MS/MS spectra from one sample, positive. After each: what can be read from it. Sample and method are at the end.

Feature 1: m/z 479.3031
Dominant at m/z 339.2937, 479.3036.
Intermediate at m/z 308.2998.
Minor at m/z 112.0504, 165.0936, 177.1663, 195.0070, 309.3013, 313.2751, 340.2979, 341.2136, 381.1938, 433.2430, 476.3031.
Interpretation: Best ion formula, uncertain: C27H43O7+. The call may need more than this one scan. RT 386 s.

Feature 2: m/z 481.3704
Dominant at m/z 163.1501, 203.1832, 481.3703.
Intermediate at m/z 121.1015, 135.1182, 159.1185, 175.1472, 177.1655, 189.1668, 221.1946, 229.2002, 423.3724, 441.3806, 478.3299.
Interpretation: Fragments with one fitting formula: 163.1501 C12H19+, 159.1185 C12H15+, 135.1182 C10H15+, 121.1015 C9H13+. Formula: undetermined. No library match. RT 435 s.

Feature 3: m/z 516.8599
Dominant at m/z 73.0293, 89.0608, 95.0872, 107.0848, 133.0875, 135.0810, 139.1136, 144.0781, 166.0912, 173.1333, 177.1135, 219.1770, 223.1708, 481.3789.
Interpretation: Fragments with one fitting formula: 173.1333 C13H17+, 139.1136 C9H15O+, 95.0872 C7H11+, 89.0608 C4H9O2+, 73.0293 C3H5O2+. Possible markers: 89.0608 (polyethylene glycol unit). Formula: undetermined. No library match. RT 436 s.

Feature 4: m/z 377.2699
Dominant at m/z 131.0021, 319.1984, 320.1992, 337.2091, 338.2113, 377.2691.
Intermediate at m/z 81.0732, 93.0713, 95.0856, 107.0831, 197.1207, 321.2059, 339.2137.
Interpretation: Best ion formula, uncertain: C21H38NaO4+. Another ion of the same compound would help confirm this. RT 446 s.

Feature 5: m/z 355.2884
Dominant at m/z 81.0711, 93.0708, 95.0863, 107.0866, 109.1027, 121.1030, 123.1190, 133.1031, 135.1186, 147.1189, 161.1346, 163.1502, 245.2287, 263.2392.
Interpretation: Fragments with one fitting formula: 163.1502 C12H19+, 135.1186 C10H15+, 121.1030 C9H13+, 109.1027 C8H13+, 107.0866 C8H11+, 95.0863 C7H11+, 93.0708 C7H9+, 81.0711 C6H9+. Formula: undetermined. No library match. RT 446 s.

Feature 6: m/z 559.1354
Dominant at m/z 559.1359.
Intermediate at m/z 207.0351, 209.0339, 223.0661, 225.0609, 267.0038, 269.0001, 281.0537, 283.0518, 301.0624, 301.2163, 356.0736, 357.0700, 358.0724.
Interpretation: Reads as siloxane background ion. A better scan would help confirm this. Confidence 0.93. RT 494 s.

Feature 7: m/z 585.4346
Dominant at m/z 109.1024 [C8H13+], 145.1015 [C11H13+], 157.1018 [C12H13+].
Intermediate at m/z 95.0851 [C7H11+], 119.0853 [C9H11+], 121.1011 [C9H13+], 133.1021 [C10H13+], 135.1185 [C10H15+], 159.1203, 171.1200, 173.1336 [C13H17+], 175.1488 [C13H19+], 221.1553 [C14H21O2+], 582.3787.
Interpretation: [M+H]+ of C40H56O3; a weak lead is Antheraxanthin, CC(C=CC=C(C)C=CC1=C(C)CC(O)CC1(C)C)=CC=CC=C(C)C=CC=C(C)C=CC12OC1(C)CC(O)CC2(C)C or something close to it. Likely class: Prenol lipids. Confidence 0.62. RT 512 s.
Chance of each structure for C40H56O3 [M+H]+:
- capsanthin, CC(C=CC=C(C)C=CC(=O)C1(C)CC(O)CC1(C)C)=CC=CC=C(C)C=CC=C(C)C=CC1=C(C)CC(O)CC1(C)C 0.30
- Antheraxanthin, CC(C=CC=C(C)C=CC1=C(C)CC(O)CC1(C)C)=CC=CC=C(C)C=CC=C(C)C=CC12OC1(C)CC(O)CC2(C)C 0.26
- CC(=O)CCCC(C)(C)C(=O)C=CC(C)=CC=CC(C)=CC=CC=C(C)C=CC=C(C)C=CC12OC1(C)CCCC2(C)C 0.06
- something else 0.38

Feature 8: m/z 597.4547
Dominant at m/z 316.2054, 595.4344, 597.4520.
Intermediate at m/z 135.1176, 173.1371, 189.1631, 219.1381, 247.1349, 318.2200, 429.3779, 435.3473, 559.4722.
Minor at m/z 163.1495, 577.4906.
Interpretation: Fragments with one fitting formula: 163.1495 C12H19+, 135.1176 C10H15+. Formula: undetermined. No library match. RT 532 s.

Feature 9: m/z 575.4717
Dominant at m/z 81.0711 [C6H9+], 95.0860 [C7H11+], 107.0872 [C8H11+], 109.1027 [C8H13+], 135.1163 [C10H15+], 149.1336 [C11H17+], 161.1343 [C12H17+], 291.2358, 389.3427 [C26H45O2+], 403.3619 [C27H47O2+], 461.3660 [C29H49O4+], 475.3806 [C30H51O4+], 557.4619 [C36H61O4+ (loss of H2O)], 558.4675.
Interpretation: Best ion formula, uncertain: C36H63O5+. A better scan would help confirm this. Confidence 0.77. RT 535 s.

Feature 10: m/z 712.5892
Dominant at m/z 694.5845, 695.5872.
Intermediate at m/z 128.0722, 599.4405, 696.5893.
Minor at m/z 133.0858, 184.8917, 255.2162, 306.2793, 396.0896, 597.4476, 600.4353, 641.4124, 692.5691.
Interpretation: Precursor loses H2O to 694.5845. Fragments with one fitting formula: 128.0722 C6H10NO2+. Ranked ion formulas (unconfirmed): C45H78NO5+ (score 0.28, explains 70%). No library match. RT 538 s.

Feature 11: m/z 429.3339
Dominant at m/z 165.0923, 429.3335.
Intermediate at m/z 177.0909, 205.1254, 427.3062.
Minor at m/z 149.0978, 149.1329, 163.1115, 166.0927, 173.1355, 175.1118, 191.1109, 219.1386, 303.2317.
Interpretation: Fragments with one fitting formula: 149.1329 C11H17+, 149.0978 C10H13O+. Formula: undetermined. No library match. RT 585 s.

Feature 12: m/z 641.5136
Dominant at m/z 106.0524, 145.0621 [C5H9N2O3+], 237.2224 [C16H29O+], 266.2500 [C17H32NO+], 294.2451 [C18H32NO2+], 312.2552 [C18H34NO3+], 381.2753 [C21H37N2O4+].
Intermediate at m/z 137.1341 [C10H17+], 163.0718 [C5H11N2O4+], 238.2270, 295.2473, 313.2600, 399.2824, 623.5035 [C36H67N2O6+ (loss of H2O)].
Interpretation: Likely formula C36H68N2O7 ([M+H]+, ion C36H69N2O7+). A better scan would help confirm this. Confidence 0.79. RT 589 s.
Chance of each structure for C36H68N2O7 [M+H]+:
- Topostin D (D640), CCCCCCCCCCCCCC(CC(=O)NCC(=O)NC(CO)C(=O)O)OC(=O)CCCCCCCCCCCC(C)C 0.15
- CC(C)CCCCCCCCCCCC(=O)OC(CCCCCCCCCCC(C)C)CC(=O)NCC(=O)NC(CO)C(=O)O 0.14
- NAGlySer 15:0/16:0, CCCCCCCCCCCCCCC(=O)OC(CCCCCCCC)CCCCCCC(=O)NCC(=O)NC(CO)C(=O)O 0.09
- something else 0.62

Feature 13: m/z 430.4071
Dominant at m/z 430.4069 [precursor].
Intermediate at m/z 95.0866 [C7H11+], 109.1019 [C8H13+], 121.1025 [C9H13+], 135.1174 [C10H15+], 147.1173 [C11H15+], 149.1350, 161.1330 [C12H17+], 201.1668, 397.3861, 398.3902.
Minor at m/z 107.0871 [C8H11+], 163.1498 [C12H19+], 187.1494 [C14H19+].
Interpretation: Likely formula C29H51NO ([M+H]+, ion C29H52NO+). Likely class: Steroids and steroid derivatives. Confidence 0.74. RT 633 s.

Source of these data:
Organism or sample type: Homo sapiens
Instrument: maXis
Preparation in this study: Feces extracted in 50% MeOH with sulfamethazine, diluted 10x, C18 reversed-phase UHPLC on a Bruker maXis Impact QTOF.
Method: C18 RP-UHPLC, Bruker maXis Impact
Material: feces
Extract: 50% methanol
Treatment: with buffer
Clinical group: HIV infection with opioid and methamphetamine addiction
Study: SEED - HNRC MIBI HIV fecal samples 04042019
Keywords: CMI, SEED, HIV, fecal, Human
